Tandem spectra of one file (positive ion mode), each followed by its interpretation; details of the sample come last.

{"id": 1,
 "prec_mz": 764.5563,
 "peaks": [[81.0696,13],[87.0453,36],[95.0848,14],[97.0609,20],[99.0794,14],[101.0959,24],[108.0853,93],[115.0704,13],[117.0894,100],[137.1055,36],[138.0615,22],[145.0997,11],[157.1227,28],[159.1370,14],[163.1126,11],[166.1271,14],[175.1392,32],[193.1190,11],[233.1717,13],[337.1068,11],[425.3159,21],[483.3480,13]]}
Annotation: Low-mass fragments fit 157.1227 C9H17O2+, 95.0848 C7H11+, 81.0696 C6H9+. Observed at 8.4 min.

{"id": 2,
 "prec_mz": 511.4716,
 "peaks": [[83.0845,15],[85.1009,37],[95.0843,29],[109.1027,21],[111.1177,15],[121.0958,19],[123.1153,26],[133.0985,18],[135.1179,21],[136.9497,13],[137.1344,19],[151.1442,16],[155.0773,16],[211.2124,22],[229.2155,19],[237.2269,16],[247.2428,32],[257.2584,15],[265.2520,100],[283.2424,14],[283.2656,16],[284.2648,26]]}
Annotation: Tentative composition C32H63O4+. Some main peaks are unassigned, so the spectrum may be mixed. Observed at 8.2 min.

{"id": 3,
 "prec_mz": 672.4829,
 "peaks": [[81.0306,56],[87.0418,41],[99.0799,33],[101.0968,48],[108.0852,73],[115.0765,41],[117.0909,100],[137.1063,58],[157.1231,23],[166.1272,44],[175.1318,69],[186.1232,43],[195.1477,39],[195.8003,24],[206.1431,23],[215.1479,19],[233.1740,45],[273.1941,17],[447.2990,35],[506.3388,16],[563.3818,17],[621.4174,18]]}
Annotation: Low-mass fragments fit 137.1063 C8H13N2+, 117.0909 C6H13O2+. Observed at 8.4 min.

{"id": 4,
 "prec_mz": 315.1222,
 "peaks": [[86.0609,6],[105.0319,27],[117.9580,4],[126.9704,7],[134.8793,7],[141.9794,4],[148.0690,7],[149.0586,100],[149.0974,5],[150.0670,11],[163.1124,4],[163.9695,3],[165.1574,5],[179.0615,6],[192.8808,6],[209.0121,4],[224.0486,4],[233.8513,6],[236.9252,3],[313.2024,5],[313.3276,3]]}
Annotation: Likely Diethylene glycol dibenzoate, O=C(OCCOCCOC(=O)c1ccccc1)c1ccccc1 (C18H18O5, [M+H]+). A better scan would help confirm this. (p = 0.72). Observed at 8.2 min.
Peaks:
- 150.0670 = C9H10O2+•
- 149.0586 = C9H9O2+ (*CCOC(=O)c1ccccc1)
Candidates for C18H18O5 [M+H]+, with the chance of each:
- Diethylene glycol dibenzoate, O=C(OCCOCCOC(=O)c1ccccc1)c1ccccc1, p=0.72
- other, p=0.28

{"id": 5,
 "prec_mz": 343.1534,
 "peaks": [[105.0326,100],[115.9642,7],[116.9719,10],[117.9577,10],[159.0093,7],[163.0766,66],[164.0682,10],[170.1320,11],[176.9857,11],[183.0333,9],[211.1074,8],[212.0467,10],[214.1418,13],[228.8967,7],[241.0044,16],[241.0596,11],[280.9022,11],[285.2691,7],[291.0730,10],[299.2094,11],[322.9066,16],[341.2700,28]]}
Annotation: [M+H]+ of C20H22O5; probably Di(propylene glycol) dibenzoate, CC(COCC(C)OC(=O)c1ccccc1)OC(=O)c1ccccc1 or a near isomer. Observed at 8.4 min.

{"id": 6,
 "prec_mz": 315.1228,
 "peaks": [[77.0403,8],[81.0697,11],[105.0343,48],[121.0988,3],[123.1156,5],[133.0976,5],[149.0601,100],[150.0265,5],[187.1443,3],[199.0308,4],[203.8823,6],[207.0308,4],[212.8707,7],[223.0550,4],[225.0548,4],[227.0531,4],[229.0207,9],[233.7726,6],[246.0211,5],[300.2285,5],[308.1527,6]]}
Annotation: [M+H]+ of C18H18O5; best candidate, uncertain: Diethylene glycol dibenzoate, O=C(OCCOCCOC(=O)c1ccccc1)c1ccccc1. A better scan would help confirm this. (p = 0.62). Observed at 8.4 min.
Peaks:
- 149.0601 = C9H9O2+
- 81.0697 = C6H9+
Candidates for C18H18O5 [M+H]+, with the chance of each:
- Diethylene glycol dibenzoate, O=C(OCCOCCOC(=O)c1ccccc1)c1ccccc1, p=0.62
- other, p=0.38

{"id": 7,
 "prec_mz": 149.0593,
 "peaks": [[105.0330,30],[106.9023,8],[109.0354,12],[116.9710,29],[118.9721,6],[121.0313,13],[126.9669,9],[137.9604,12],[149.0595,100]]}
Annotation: Ion C9H9O2+, likely [M+H]+ of C9H8O2; structure open. Observed at 8.2 min.

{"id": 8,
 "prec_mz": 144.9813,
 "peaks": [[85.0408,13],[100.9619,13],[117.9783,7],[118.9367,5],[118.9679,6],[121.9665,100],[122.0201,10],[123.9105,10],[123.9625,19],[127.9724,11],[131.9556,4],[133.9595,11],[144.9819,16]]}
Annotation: Likely inorganic or metal-containing ion. (p = 0.80). Observed at 8.4 min.

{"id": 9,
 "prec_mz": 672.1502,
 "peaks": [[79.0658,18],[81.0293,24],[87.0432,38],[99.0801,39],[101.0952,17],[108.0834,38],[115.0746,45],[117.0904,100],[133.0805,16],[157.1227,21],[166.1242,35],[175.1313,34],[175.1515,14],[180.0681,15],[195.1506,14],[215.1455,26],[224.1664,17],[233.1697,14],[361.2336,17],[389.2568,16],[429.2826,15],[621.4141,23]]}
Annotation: Low-mass fragments fit 157.1227 C9H17O2+, 87.0432 C4H7O2+. Observed at 8.3 min.

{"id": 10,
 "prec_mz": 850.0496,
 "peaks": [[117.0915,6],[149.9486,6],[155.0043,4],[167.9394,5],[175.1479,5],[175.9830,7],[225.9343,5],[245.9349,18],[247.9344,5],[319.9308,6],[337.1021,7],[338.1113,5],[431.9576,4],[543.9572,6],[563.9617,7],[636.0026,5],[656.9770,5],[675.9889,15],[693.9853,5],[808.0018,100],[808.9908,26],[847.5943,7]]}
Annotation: Neutral losses: C3H6 to 808.0018. Low-mass fragments fit 117.0915 C6H13O2+. Observed at 8.2 min.

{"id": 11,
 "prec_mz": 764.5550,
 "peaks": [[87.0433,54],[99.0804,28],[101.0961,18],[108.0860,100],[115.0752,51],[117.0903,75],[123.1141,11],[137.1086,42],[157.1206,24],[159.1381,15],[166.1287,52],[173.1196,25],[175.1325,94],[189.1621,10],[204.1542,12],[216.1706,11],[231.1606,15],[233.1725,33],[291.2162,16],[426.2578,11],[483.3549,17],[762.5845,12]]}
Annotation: Low-mass fragments fit 159.1381 C9H19O2+, 101.0961 C6H13O+, 99.0804 C6H11O+, 87.0433 C4H7O2+. Observed at 8.5 min.

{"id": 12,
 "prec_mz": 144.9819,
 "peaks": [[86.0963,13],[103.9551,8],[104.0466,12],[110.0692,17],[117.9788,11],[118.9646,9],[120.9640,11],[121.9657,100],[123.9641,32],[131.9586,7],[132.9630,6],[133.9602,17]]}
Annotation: Likely inorganic or metal-containing ion. (p = 0.80). Observed at 8.4 min.

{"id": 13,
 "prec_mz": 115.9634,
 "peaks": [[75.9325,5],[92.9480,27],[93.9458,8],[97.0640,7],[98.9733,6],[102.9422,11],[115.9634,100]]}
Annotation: Likely inorganic or metal-containing ion. A better scan would help confirm this. (p = 0.74). Observed at 8.2 min.

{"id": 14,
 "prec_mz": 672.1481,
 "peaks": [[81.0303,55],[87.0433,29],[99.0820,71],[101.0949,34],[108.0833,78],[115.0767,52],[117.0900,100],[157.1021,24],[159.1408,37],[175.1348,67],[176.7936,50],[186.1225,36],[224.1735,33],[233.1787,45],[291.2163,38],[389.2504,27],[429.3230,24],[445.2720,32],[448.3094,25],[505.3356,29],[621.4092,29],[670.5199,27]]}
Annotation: Low-mass fragments fit 87.0433 C4H7O2+. Observed at 8.3 min.

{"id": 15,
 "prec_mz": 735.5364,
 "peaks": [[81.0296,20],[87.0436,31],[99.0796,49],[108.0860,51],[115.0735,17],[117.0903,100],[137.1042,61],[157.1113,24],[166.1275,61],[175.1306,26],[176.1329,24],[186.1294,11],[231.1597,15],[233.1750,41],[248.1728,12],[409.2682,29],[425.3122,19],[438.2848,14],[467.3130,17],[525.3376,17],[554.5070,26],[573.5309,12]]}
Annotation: Low-mass fragments fit 87.0436 C4H7O2+. Observed at 8.3 min.

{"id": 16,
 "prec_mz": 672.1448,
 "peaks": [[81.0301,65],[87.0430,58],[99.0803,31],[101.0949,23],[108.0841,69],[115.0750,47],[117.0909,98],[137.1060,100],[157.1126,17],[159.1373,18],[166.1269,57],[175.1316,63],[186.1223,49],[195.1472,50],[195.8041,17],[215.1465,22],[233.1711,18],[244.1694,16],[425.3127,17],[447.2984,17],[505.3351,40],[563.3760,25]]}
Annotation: Low-mass fragments fit 117.0909 C6H13O2+, 87.0430 C4H7O2+. Observed at 8.4 min.

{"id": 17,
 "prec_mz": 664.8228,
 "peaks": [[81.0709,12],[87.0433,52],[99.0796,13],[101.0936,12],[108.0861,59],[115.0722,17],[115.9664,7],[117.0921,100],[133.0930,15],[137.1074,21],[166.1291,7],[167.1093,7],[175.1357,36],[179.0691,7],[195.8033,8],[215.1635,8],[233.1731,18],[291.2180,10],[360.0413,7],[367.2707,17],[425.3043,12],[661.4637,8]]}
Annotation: Low-mass fragments fit 137.1074 C8H13N2+, 87.0433 C4H7O2+. Observed at 8.4 min.

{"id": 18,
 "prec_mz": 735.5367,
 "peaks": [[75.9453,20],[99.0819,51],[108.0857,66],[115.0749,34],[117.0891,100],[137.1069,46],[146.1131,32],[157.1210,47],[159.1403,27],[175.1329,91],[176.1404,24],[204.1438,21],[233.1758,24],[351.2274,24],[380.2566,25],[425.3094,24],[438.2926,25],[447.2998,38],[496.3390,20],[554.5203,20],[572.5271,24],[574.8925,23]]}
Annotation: Low-mass fragments fit 137.1069 C8H13N2+. Observed at 8.3 min.

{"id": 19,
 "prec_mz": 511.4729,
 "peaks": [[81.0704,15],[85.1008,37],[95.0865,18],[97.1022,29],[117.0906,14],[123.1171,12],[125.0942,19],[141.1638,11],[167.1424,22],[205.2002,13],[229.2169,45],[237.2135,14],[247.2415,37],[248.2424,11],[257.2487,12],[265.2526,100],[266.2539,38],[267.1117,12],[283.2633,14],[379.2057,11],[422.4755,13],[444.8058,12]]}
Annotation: Tentative composition C32H63O4+. A better scan would help confirm this. Observed at 8.2 min.

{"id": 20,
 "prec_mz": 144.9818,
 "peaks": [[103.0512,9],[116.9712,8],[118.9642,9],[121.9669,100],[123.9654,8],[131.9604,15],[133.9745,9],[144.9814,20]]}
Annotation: Likely inorganic or metal-containing ion. (p = 0.80). Observed at 8.2 min.

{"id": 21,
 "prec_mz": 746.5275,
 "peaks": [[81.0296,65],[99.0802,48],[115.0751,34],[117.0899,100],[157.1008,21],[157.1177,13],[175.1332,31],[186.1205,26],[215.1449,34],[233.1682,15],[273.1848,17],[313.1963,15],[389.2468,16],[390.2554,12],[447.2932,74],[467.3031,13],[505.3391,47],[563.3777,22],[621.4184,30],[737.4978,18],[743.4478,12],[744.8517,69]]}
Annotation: Low-mass fragments fit 157.1008 C12H13+. Observed at 8.3 min.

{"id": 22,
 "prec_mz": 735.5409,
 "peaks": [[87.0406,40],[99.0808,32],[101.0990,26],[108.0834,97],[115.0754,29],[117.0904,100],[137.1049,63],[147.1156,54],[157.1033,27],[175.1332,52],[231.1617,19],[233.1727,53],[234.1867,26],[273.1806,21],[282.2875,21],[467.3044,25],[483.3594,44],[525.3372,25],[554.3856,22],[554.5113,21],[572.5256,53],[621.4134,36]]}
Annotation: Low-mass fragments fit 147.1156 C11H15+, 115.0754 C6H11O2+, 99.0808 C6H11O+. Observed at 8.3 min.

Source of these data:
Source: Homo sapiens
Acquired on: maXis
Treatment: antibiotic use within <6 months
Material: stool
Clinical group: born by C-section
Extract: 90% EtOH
Dataset: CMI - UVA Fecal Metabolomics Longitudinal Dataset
